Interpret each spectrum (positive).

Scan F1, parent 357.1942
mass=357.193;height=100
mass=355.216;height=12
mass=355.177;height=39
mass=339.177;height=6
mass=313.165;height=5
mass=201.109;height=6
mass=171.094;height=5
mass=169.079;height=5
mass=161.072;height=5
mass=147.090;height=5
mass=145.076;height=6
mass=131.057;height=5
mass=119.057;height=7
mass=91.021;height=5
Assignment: Fragments with one fitting formula: 145.076 C9H9N2+. Observed at 3.1 min.

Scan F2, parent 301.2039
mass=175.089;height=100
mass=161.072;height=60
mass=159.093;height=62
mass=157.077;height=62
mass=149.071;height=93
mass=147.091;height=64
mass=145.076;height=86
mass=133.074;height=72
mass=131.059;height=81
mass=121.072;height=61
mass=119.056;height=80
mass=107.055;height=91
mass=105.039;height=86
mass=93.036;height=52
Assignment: No annotation. Observed at 3.0 min.

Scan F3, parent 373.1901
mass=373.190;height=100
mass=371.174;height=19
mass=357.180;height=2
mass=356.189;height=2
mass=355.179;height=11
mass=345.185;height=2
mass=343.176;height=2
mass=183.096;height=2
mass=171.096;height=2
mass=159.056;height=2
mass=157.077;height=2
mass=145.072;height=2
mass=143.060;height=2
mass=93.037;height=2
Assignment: Losses from the precursor: H2O to 355.179. Fragments with one fitting formula: 143.060 C9H7N2+. Formula candidates: C16H29N4O4S+ 0.30. Observed at 3.3 min.

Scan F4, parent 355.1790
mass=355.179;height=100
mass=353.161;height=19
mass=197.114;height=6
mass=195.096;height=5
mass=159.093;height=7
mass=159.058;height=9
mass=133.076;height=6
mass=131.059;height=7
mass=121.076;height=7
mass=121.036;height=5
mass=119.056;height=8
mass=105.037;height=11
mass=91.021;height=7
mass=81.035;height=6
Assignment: Unknown. Observed at 3.1 min.

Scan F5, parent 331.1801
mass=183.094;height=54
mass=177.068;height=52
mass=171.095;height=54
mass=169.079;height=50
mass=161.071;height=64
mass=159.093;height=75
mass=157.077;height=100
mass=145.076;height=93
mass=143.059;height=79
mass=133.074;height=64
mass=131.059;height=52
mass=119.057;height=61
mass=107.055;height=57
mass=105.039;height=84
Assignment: Fragments with one fitting formula: 145.076 C9H9N2+. Observed at 3.2 min.

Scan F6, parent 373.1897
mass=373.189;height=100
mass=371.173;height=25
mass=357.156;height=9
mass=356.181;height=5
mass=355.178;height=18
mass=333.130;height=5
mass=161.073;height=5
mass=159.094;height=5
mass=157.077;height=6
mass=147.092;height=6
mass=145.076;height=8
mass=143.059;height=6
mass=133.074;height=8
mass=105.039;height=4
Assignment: Losses from the precursor: H2O to 355.178. Fragments with one fitting formula: 145.076 C9H9N2+. Formula candidates: C17H30N2O5P+ 0.16. Observed at 3.3 min.

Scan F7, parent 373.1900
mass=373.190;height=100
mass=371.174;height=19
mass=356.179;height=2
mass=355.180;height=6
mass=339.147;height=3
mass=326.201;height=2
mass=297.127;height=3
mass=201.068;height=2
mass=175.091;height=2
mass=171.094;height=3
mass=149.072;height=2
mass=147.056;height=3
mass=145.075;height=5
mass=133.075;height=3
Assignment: Losses from the precursor: H2O to 355.180. Observed at 3.0 min.

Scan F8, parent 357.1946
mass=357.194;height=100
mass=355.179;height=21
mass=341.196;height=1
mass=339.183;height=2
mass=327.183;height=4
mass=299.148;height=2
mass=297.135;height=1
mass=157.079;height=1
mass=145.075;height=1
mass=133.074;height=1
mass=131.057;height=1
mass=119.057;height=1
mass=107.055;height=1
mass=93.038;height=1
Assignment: Losses from the precursor: H2O to 339.183, CH2O to 327.183. Formula candidates: C17H30N2O4P+ 0.76. Top candidate: [M+H]+ of C17H29N2O4P. Assuming C17H30N2O4P+: assigned ions: 339.183 C17H28N2O3P+, 327.183 C16H28N2O3P+. Observed at 3.3 min.

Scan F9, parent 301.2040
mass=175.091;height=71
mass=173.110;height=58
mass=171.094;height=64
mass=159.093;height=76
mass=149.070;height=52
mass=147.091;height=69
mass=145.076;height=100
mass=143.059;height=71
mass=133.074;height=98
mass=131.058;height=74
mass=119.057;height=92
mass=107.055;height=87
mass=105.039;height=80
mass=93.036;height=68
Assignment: No annotation. Observed at 3.1 min.

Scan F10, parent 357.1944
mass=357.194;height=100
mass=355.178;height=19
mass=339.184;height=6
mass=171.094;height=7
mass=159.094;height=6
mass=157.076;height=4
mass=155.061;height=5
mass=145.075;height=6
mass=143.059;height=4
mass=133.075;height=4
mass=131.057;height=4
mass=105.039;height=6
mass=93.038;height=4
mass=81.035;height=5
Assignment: Fragments with one fitting formula: 157.076 C10H9N2+, 145.075 C9H9N2+. Observed at 3.1 min.

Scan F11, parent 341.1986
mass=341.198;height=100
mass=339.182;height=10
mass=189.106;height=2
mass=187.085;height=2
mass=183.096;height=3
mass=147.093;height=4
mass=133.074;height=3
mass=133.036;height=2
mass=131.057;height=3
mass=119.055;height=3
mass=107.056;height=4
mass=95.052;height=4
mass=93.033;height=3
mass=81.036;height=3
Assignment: Unknown. Observed at 3.0 min.

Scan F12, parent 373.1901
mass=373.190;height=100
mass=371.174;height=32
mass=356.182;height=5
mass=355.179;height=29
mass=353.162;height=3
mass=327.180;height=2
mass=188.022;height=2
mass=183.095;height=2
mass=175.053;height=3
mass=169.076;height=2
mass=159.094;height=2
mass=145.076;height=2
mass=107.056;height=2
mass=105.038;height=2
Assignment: Losses from the precursor: H2O to 355.179. Fragments with one fitting formula: 145.076 C9H9N2+. Observed at 3.1 min.

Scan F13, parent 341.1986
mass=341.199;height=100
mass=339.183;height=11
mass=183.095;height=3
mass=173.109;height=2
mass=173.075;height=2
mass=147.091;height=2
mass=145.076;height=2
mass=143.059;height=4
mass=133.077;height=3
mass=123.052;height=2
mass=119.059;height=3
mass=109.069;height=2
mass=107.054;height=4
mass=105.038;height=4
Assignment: Fragments with one fitting formula: 145.076 C9H9N2+. Observed at 3.1 min.

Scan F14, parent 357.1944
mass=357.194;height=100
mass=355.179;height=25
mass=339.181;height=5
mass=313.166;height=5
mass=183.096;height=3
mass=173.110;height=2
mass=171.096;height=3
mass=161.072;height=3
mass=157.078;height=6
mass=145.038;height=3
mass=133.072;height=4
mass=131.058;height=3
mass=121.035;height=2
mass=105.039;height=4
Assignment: Formula candidates: C17H30N2O4P+ 0.71. Top candidate: [M+H]+ of C17H29N2O4P. Observed at 3.2 min.

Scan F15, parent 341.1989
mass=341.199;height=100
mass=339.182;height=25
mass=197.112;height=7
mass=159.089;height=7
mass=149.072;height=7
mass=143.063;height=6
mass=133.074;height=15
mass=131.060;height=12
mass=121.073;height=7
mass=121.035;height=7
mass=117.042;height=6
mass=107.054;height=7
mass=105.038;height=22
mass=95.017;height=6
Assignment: Fragments with one fitting formula: 131.060 C8H7N2+. Observed at 3.0 min.

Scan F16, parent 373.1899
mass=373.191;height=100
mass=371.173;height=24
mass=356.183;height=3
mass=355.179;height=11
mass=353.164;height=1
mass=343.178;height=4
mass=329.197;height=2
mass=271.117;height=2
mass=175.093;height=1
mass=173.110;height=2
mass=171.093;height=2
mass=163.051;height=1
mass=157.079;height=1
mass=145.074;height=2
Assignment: Losses from the precursor: H2O to 355.179, CH2O to 343.178. Observed at 3.2 min.

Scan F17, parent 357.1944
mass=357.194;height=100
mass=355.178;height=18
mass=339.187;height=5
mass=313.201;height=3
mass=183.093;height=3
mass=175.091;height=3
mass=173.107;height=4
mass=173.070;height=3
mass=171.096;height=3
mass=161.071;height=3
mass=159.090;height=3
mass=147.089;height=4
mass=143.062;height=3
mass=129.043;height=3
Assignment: Formula candidates: C17H30N2O4P+ 0.58. Top candidate: [M+H]+ of C17H29N2O4P. Assuming C17H30N2O4P+: main product ions: 173.107 C11H13N2+, 161.071 C9H9N2O+. Observed at 3.2 min.

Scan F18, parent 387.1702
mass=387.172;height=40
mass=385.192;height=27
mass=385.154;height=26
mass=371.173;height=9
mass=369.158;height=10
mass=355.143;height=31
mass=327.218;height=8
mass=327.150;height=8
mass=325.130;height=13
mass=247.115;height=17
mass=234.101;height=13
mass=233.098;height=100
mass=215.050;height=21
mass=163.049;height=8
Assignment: Losses from the precursor: CH4O to 355.143. Formula candidates: C16H27N4O5S+ 0.09. Observed at 3.0 min.

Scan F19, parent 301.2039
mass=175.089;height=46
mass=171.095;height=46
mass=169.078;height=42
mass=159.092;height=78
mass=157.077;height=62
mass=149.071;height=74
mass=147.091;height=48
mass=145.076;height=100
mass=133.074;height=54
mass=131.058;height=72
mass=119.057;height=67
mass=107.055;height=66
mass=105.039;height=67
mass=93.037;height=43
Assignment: Unknown. Observed at 3.2 min.

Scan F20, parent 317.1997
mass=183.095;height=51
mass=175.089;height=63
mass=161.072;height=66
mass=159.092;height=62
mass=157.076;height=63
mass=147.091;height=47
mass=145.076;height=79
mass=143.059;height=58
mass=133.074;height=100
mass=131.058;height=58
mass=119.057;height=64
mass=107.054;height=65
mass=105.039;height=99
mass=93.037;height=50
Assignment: Fragments with one fitting formula: 157.076 C10H9N2+, 145.076 C9H9N2+. Observed at 3.4 min.

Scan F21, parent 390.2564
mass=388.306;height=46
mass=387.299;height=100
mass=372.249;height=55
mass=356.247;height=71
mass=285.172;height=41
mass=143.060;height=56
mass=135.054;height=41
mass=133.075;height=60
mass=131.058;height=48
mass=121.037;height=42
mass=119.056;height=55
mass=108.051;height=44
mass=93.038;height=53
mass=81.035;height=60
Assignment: Fragments with one fitting formula: 143.060 C9H7N2+. Observed at 3.1 min.

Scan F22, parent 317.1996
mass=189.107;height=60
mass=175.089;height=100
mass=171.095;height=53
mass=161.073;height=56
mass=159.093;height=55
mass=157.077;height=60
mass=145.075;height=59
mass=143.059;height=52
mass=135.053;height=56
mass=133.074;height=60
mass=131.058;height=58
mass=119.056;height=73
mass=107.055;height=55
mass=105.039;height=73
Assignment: No confident match or formula. Observed at 3.3 min.

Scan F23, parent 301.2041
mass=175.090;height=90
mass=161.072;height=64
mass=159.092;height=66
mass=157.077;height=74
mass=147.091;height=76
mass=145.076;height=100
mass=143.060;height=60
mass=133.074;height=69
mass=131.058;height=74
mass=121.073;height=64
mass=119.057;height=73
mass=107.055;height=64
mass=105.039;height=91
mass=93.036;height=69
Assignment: Fragments with one fitting formula: 145.076 C9H9N2+, 143.060 C9H7N2+. Observed at 3.1 min.

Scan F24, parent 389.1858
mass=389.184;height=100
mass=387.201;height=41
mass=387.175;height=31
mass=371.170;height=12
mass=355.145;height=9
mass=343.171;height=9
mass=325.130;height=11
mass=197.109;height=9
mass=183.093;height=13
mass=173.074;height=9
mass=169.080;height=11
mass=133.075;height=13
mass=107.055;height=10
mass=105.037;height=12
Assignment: Unknown. Observed at 3.2 min.

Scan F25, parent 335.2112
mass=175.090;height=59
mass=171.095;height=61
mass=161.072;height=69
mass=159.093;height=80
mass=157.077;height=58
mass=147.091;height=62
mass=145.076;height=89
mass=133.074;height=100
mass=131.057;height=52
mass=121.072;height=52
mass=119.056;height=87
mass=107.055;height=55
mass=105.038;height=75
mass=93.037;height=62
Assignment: Fragments with one fitting formula: 157.077 C10H9N2+, 145.076 C9H9N2+. Observed at 3.3 min.

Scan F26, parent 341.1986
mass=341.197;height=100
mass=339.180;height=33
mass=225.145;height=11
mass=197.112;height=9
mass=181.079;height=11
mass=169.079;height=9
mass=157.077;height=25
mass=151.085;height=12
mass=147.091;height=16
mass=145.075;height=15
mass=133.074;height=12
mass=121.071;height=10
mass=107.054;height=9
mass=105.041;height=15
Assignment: No annotation. Observed at 3.1 min.

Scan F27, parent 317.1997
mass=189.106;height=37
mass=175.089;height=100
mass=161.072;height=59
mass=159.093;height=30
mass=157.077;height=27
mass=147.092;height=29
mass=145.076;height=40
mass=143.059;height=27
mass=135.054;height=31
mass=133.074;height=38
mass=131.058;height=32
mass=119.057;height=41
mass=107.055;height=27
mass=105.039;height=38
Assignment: Fragments with one fitting formula: 145.076 C9H9N2+. Observed at 3.2 min.

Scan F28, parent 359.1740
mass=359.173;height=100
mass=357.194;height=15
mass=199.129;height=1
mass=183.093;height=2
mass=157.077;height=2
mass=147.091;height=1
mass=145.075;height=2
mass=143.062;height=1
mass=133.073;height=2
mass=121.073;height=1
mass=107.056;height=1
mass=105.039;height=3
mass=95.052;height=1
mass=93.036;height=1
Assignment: Unassigned. Observed at 2.9 min.

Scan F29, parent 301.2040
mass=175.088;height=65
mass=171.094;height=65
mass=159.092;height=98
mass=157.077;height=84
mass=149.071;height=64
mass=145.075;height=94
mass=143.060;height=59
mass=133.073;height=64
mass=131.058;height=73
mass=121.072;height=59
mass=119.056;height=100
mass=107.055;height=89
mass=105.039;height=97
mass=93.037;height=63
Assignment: Unassigned. Observed at 2.9 min.

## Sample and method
Organism: Sarcophyton trocheliophorum
Instrument: maXis
Material: soft coral crude extract
Extract: dichloromethane-methanol (1:1)
Latitude and longitude as deposited: 7.27 N, 134.53 E
Setting: Short Drop-Off
Method: C18 reverse phase, ESI positive, maXis
Data set: Sarcophyton coral samples from Palau
